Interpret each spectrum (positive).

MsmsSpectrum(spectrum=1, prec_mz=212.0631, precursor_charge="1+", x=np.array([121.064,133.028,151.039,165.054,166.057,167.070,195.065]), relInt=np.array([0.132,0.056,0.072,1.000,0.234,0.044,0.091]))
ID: Ion C10H11O5+, likely [M+H]+ of C10H10O5; structure open. What was isolated is the M+1 isotope of that ion. Observed at 164 s.

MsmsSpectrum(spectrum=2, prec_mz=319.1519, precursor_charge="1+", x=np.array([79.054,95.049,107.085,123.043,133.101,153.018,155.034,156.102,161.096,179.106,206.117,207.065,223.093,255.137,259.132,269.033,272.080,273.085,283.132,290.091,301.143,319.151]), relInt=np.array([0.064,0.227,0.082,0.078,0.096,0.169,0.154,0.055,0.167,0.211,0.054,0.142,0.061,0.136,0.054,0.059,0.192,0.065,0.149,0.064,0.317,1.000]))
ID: Losses from the precursor: H2O to 301.143, C2H4O2 to 259.132, CH2O2 + H2O to 255.137. Small ions: 156.102 C8H14NO2+, 155.034 C7H7O4+, 133.101 C10H13+, 123.043 C7H7O2+, 107.085 C8H11+, 95.049 C6H7O+, 79.054 C6H7+. Observed at 170 s.

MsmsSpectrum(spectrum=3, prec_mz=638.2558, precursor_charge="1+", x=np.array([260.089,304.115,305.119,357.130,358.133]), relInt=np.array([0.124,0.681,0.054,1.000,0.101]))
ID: Ion formula probably C32H41NNaO11+. Observed at 191 s.
Peak assignments: m/z 260.089 C12H15NNaO4+; m/z 304.115 C14H19NNaO5+; m/z 357.130 C18H22NaO6+

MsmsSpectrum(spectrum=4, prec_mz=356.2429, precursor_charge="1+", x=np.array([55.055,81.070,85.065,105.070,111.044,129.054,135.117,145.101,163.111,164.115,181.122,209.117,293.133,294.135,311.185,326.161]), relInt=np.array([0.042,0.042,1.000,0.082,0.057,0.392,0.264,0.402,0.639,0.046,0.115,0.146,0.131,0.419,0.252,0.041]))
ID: Ion formula probably C19H34NO5+. Observed at 198 s.
Peak assignments: m/z 55.055 C4H7+; m/z 81.070 C6H9+; m/z 85.065 C5H9O+; m/z 105.070 C8H9+; m/z 111.044 C6H7O2+; m/z 129.054 C6H9O3+; m/z 135.117 C10H15+; m/z 145.101 C11H13+; m/z 163.111 C11H15O+ (C8H19NO4 lost); m/z 181.122 C11H17O2+ (C8H17NO3 lost); m/z 209.117 C12H17O3+ (C7H17NO2 lost); m/z 311.185 C17H27O5+ (C2H7N lost)

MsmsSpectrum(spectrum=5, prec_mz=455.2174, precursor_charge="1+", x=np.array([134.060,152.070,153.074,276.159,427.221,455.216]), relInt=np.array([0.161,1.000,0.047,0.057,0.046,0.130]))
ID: Candidate ion formulas, none certain: C25H31N2O6+ (85% of fragment height). If right, neutral C25H30N2O6, [M+H]+. Assuming C25H31N2O6+: fragment formulas: 427.221 C24H31N2O5+, 276.159 C16H22NO3+, 152.070 C8H10NO2+, 134.060 C8H8NO+. Observed at 199 s.

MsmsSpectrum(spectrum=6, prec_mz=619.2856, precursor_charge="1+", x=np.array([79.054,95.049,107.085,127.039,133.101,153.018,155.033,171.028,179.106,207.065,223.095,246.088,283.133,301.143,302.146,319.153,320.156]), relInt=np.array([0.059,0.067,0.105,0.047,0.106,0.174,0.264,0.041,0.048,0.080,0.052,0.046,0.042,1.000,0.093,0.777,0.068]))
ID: Small ions: 155.033 C7H7O4+, 133.101 C10H13+, 107.085 C8H11+, 95.049 C6H7O+, 79.054 C6H7+. Candidate ion formulas, none certain: C31H43N2O11+ (97% of fragment height). Observed at 219 s.

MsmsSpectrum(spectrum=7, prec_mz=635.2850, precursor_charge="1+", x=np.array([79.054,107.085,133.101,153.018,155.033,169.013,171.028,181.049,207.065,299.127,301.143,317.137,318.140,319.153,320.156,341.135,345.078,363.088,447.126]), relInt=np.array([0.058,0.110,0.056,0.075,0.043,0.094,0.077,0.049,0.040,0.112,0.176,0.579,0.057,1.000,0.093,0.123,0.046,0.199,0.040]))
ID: Small ions: 133.101 C10H13+, 107.085 C8H11+, 79.054 C6H7+. Candidate ion formulas, none certain: C37H39N4O6+ (97% of fragment height). Observed at 225 s.

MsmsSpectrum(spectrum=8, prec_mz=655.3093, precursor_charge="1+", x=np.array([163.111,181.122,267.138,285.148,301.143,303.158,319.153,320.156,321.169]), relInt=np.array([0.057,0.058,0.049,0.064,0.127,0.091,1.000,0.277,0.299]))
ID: Ion formula probably C36H47O11+. Observed at 232 s.
Peak assignments: m/z 163.111 C11H15O+; m/z 181.122 C11H17O2+; m/z 267.138 C18H19O2+; m/z 285.148 C18H21O3+; m/z 301.143 C18H21O4+; m/z 303.158 C18H23O4+; m/z 319.153 C18H23O5+; m/z 321.169 C18H25O5+

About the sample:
Species: Alternaria
MS platform: Q Exactive
Preparation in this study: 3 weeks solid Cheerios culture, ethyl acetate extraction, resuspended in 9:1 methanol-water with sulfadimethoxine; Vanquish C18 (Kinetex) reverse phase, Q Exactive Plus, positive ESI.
Extract: ethyl acetate
Material: fungal culture extract
Time: 3 weeks
Method: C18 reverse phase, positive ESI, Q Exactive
Study: Chemical and Genetic Fungal Diversity
